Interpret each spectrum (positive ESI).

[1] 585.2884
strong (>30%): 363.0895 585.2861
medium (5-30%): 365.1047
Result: Tentative composition C27H46NaO12+. Likely class: Prenol lipids. Confidence 0.85. Retention time: 5.5 min.
Assigned peaks: 363.0895 = C12H20NaO11+ | 365.1047 = C12H22NaO11+ | 585.2861 = C27H46NaO12+ precursor

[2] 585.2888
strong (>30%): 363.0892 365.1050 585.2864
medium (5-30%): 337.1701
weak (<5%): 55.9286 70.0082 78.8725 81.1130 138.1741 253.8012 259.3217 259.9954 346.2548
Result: Tentative composition C27H46NaO12+. This scan alone may not settle the call. Confidence 0.83. Retention time: 5.8 min.
Assigned peaks: 363.0892 = C12H20NaO11+ | 365.1050 = C12H22NaO11+ | 585.2864 = C27H46NaO12+ precursor

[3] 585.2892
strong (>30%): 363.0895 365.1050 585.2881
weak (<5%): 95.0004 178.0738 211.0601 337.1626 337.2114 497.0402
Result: Tentative composition C27H46NaO12+. Confidence 0.84. Retention time: 5.7 min.
Assigned peaks: 337.1626 = C16H26NaO6+ | 363.0895 = C12H20NaO11+ | 365.1050 = C12H22NaO11+ | 585.2881 = C27H46NaO12+ precursor

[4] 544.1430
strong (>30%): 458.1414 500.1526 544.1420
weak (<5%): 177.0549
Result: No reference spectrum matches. Tentative formulas, best first: C30H26NO7S+, score 0.54. If right, neutral C30H25NO7S, [M+H]+. Precursor loses CO2 to 500.1526, C3H2O3 to 458.1414. Retention time: 5.4 min.

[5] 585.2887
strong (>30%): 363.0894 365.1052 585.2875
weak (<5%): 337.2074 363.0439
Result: Tentative composition C27H46NaO12+. Confidence 0.83. Retention time: 5.8 min.
Assigned peaks: 363.0894 = C12H20NaO11+ | 365.1052 = C12H22NaO11+ | 585.2875 = C27H46NaO12+ precursor

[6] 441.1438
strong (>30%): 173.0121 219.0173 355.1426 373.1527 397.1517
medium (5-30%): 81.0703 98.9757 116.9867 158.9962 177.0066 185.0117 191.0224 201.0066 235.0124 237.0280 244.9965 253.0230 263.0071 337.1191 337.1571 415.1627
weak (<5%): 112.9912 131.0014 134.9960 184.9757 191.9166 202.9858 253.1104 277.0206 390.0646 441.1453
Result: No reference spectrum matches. Formula: undetermined. Precursor loses C3H2O3 to 355.1426. Low-mass fragments fit 81.0703 C6H9+. Retention time: 6.0 min.

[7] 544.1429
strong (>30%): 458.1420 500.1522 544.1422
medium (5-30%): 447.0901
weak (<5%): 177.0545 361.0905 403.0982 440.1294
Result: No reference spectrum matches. Tentative formulas, best first: C30H26NO7S+, score 0.28. Precursor loses CO2 to 500.1522, C3H2O3 to 458.1420. Retention time: 5.4 min.

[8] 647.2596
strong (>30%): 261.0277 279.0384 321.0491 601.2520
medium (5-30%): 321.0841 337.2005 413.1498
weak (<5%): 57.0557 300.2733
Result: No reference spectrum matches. Tentative formulas, best first: C35H39N2O10+, score 0.42. Retention time: 5.8 min.

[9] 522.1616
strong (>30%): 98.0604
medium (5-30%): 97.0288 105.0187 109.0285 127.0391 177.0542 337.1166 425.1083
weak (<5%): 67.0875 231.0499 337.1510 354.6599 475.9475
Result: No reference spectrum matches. Tentative formulas, best first: C24H28NO12+, score 0.88. Assuming C24H28NO12+: main product ions: 425.1083 C19H21O11+, 177.0542 C10H9O3+, 127.0391 C6H7O3+, 109.0285 C6H5O2+, 105.0187 C3H5O4+, 97.0288 C5H5O2+. Retention time: 5.6 min.

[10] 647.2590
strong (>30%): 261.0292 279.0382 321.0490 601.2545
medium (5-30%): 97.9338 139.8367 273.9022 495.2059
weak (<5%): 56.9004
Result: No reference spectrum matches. Tentative formulas, best first: C35H39N2O10+, score 0.30. Precursor loses CH2O2 to 601.2545. Retention time: 5.8 min.

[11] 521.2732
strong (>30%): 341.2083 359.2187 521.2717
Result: Tentative composition C26H42NaO9+. Confidence 0.68. Retention time: 5.9 min.
Assigned peaks: 341.2083 = C20H30NaO3+ | 359.2187 = C20H32NaO4+ | 521.2717 = C26H42NaO9+ precursor

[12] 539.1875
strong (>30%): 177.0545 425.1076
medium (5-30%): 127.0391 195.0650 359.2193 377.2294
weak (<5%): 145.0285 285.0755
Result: Tentative composition C22H37KNaO11+. This ion alone may not settle the call. Confidence 0.59. Retention time: 5.5 min.
Assigned peaks: 127.0391 = C6H7O3+ | 177.0545 = C10H9O3+ | 195.0650 = C10H11O4+ | 377.2294 = C20H34NaO5+

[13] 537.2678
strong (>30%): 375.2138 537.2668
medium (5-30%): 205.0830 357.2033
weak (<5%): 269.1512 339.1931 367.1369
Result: C26H42NaO10+; most likely C26H42O10 as [M+Na]+. No structure assigned. Likely class: Prenol lipids. Confidence 0.90. Retention time: 5.4 min.
Assigned peaks: 205.0830 = C10H14NaO3+ | 339.1931 = C20H28NaO3+ | 357.2033 = C20H30NaO4+ | 375.2138 = C20H32NaO5+ | 537.2668 = C26H42NaO10+ precursor

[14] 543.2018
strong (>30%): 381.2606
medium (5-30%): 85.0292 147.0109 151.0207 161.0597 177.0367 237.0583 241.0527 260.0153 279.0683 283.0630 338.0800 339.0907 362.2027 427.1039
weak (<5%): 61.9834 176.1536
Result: Tentative composition C30H32NaO8+. This ion alone may not settle the call. Much of the strong signal is not assigned to this ion. Retention time: 5.7 min.

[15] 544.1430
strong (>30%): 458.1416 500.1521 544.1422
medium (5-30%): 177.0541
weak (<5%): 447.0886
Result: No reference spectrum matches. Tentative formulas, best first: C24H27NNaO12+, score 0.46; C19H31NO15P+, score 0.37; C21H31KNO13+, score 0.09. Precursor loses CO2 to 500.1521, C3H2O3 to 458.1416. Retention time: 5.5 min.

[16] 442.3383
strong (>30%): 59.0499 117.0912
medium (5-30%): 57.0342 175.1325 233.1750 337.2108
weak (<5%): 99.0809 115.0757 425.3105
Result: Likely PPG (7), CC(O)COC(C)COC(C)COC(C)COC(C)COC(C)COC(C)CO (C21H44O8, [M+NH4]+). Confidence 0.86. Retention time: 6.1 min.
Assigned peaks: 57.0342 = C3H5O+ | 59.0499 = C3H7O+ | 117.0912 = C6H13O2+ | 175.1325 = C9H19O3+ | 233.1750 = C12H25O4+
Ranked candidates for C21H44O8 [M+NH4]+: PPG (7), CC(O)COC(C)COC(C)COC(C)COC(C)COC(C)COC(C)CO: 0.86 | CC(O)COCC(C)OCC(C)OCC(C)OCC(C)OCC(C)OCC(C)O: 0.03 | something else: 0.11

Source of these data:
Sample origin: Siderasis fuscata
Instrument: Orbitrap Fusion
Material: leaf
Setting: botanical garden, adult live plants
Dataset: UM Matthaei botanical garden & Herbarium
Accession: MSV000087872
